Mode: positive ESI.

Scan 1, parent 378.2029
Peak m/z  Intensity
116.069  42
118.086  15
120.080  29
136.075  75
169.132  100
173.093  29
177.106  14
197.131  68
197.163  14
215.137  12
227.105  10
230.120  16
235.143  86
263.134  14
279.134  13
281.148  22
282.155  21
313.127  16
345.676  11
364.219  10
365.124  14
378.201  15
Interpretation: C19H28N3O5+; most likely C19H27N3O5 as [M+H]+. No structure assigned. This scan alone may not settle the call. RT = 1.5 min.
Candidates for C19H27N3O5 [M+H]+, with the chance of each: Tyr-Val-Pro, CC(C)C(NC(=O)C(N)Cc1ccc(O)cc1)C(=O)N1CCCC1C(=O)O (0.15); Val-Tyr-Pro, CC(C)C(N)C(=O)NC(Cc1ccc(O)cc1)C(=O)N1CCCC1C(=O)O (0.14); not listed (0.71)
Fragment ions: 116.069 C5H10NO2+; 118.086 C5H12NO2+; 120.080 C8H10N+; 136.075 C8H10NO+; 169.132 C9H17N2O+; 173.093 C10H11N3+•; 215.137 C10H19N2O3+; 235.143 C13H19N2O2+; 279.134 C14H19N2O4+ loss of C5H9NO; 281.148 C14H21N2O4+ loss of C5H7NO; 378.201 C19H28N3O5+ precursor

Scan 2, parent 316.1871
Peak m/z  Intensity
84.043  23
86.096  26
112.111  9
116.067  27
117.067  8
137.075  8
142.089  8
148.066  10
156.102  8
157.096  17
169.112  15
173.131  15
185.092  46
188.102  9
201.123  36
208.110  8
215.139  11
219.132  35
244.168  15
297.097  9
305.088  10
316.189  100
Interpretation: C14H26N3O5+; most likely C14H25N3O5 as [M+H]+. No structure assigned. RT = 1.5 min.
Candidates for C14H25N3O5 [M+H]+, with the chance of each: Leu-Ser-Pro, CC(C)CC(N)C(=O)NC(CO)C(=O)N1CCCC1C(=O)O (0.18); Ile-Ser-Pro, CCC(C)C(N)C(=O)NC(CO)C(=O)N1CCCC1C(=O)O (0.08); Ser-Leu-Pro, CC(C)CC(NC(=O)C(N)CO)C(=O)N1CCCC1C(=O)O (0.05); CCC(C)N(CC(=O)O)C(=O)CCC(=O)NCCNC(C)=O (0.03); not listed (0.66)
Fragment ions: 84.043 C4H6NO+; 86.096 C5H12N+; 112.111 C7H14N+; 117.067 C4H9N2O2+; 156.102 C8H14NO2+; 157.096 C7H13N2O2+; 173.131 C13H17+; 185.092 C8H13N2O3+; 188.102 C7H14N3O3+; 201.123 C9H17N2O3+; 208.110 C12H16O3+•; 215.139 C10H19N2O3+; 316.189 C14H26N3O5+ precursor

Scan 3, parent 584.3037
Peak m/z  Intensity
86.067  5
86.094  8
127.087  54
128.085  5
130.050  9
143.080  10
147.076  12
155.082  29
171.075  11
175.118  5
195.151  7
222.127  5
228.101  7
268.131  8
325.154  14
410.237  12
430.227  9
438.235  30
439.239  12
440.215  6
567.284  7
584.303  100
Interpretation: C25H42N7O9+; most likely C25H41N7O9 as [M+H]+. No structure assigned. RT = 1.5 min.
Fragment ions: 127.087 C6H11N2O+; 130.050 C5H8NO3+; 147.076 C5H11N2O3+; 155.082 C7H11N2O2+; 175.118 C6H15N4O2+; 222.127 C16H16N+; 228.101 C14H14NO2+; 438.235 C20H32N5O6+; 584.303 C25H42N7O9+ precursor

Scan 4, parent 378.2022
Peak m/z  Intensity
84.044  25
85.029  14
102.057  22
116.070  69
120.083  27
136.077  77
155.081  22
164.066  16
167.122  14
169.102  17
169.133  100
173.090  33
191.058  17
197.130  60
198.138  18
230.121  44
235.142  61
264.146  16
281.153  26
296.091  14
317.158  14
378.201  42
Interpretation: C19H28N3O5+; most likely C19H27N3O5 as [M+H]+. No structure assigned. This scan alone may not settle the call. RT = 1.5 min.
Candidates for C19H27N3O5 [M+H]+, with the chance of each: Tyr-Val-Pro, CC(C)C(NC(=O)C(N)Cc1ccc(O)cc1)C(=O)N1CCCC1C(=O)O (0.15); Val-Tyr-Pro, CC(C)C(N)C(=O)NC(Cc1ccc(O)cc1)C(=O)N1CCCC1C(=O)O (0.14); not listed (0.71)
Fragment ions: 84.044 C4H6NO+; 85.029 C4H5O2+; 116.070 C5H10NO2+; 136.077 C8H10NO+; 155.081 C7H11N2O2+; 164.066 C4H10N3O4+; 169.102 C13H13+; 169.133 C9H17N2O+; 191.058 C10H9NO3+•; 235.142 C13H19N2O2+; 264.146 C14H20N2O3+•; 281.153 C17H19N3O+•; 378.201 C19H28N3O5+ precursor

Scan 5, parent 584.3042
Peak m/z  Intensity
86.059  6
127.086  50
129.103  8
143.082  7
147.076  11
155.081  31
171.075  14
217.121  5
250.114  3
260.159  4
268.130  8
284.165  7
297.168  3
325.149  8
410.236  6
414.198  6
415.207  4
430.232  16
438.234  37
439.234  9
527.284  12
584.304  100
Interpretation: C25H42N7O9+; most likely C25H41N7O9 as [M+H]+. No structure assigned. RT = 1.5 min.
Fragment ions: 86.059 C4H8NO+; 127.086 C6H11N2O+; 129.103 C6H13N2O+; 143.082 C6H11N2O2+; 147.076 C5H11N2O3+; 155.081 C7H11N2O2+; 171.075 C7H11N2O3+; 250.114 C7H16N5O5+; 260.159 C11H22N3O4+; 284.165 C18H22NO2+; 415.207 C19H31N2O8+; 438.234 C20H32N5O6+; 527.284 C23H39N6O8+ loss of C2H3NO; 584.304 C25H42N7O9+ precursor

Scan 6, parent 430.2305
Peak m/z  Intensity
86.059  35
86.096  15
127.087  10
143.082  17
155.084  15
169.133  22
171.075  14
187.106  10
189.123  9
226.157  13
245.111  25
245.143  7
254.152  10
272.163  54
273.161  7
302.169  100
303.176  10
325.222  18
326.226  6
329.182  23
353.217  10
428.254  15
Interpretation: C18H32N5O7+; most likely C18H31N5O7 as [M+H]+. No structure assigned. Likely class: Carboxylic acids and derivatives. This scan alone may not settle the call. RT = 1.5 min.
Candidates for C18H31N5O7 [M+H]+, with the chance of each: CC(C)CC(NC(=O)CN)C(=O)N1CC(O)CC1C(=O)NCC(=O)NC(C)C(=O)O (in silico) (0.08); CCC(C)C(NC(=O)CN)C(=O)N1CC(O)CC1C(=O)NCC(=O)NC(C)C(=O)O (in silico) (0.03); not listed (0.89)
Fragment ions: 86.059 C4H8NO+; 86.096 C5H12N+; 127.087 C6H11N2O+; 143.082 C6H11N2O2+; 169.133 C9H17N2O+; 189.123 C8H17N2O3+; 226.157 C16H20N+; 245.111 C8H15N5O4+•; 273.161 C16H21N2O2+; 302.169 C13H24N3O5+; 325.222 C16H29N4O3+; 329.182 C14H25N4O5+; 353.217 C17H29N4O4+ loss of CH3NO3

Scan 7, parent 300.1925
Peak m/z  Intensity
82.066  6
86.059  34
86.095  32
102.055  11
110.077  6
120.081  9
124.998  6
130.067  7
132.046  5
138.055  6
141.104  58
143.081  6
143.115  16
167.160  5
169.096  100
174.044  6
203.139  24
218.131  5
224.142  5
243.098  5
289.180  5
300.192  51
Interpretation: C14H26N3O4+; most likely C14H25N3O4 as [M+H]+. No structure assigned. This scan alone may not settle the call. RT = 1.5 min.
Candidates for C14H25N3O4 [M+H]+, with the chance of each: Pro-Ala-Ile, CCC(C)C(NC(=O)C(C)NC(=O)C1CCCN1)C(=O)O (0.28); not listed (0.72)
Fragment ions: 82.066 C5H8N+; 86.059 C4H8NO+; 86.095 C5H12N+; 102.055 C4H8NO2+; 120.081 C8H10N+; 124.998 C4HN2O3+; 138.055 C7H8NO2+; 143.081 C6H11N2O2+; 169.096 C8H13N2O2+; 203.139 C9H19N2O3+ loss of C5H7NO; 300.192 C14H26N3O4+ precursor

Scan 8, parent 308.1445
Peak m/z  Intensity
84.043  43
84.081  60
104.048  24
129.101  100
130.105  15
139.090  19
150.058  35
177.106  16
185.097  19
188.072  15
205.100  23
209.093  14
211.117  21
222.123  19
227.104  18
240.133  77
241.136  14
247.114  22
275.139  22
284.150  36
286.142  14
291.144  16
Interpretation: Fragments with one fitting formula: 84.081 C5H10N+. RT = 1.5 min

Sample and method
Species named by the depositors: Homo sapiens
Acquired on: maXis
Study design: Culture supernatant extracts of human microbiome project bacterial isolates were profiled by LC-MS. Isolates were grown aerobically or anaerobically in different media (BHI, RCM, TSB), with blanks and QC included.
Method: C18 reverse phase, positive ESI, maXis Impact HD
Extract: SPE, 100% methanol elution
Medium: brain heart infusion broth
Strain: Paenibacillus barengoltzii CC33 002B
Setting: aerobic
Material: culture supernatant
Title: HMP cultures full set
MassIVE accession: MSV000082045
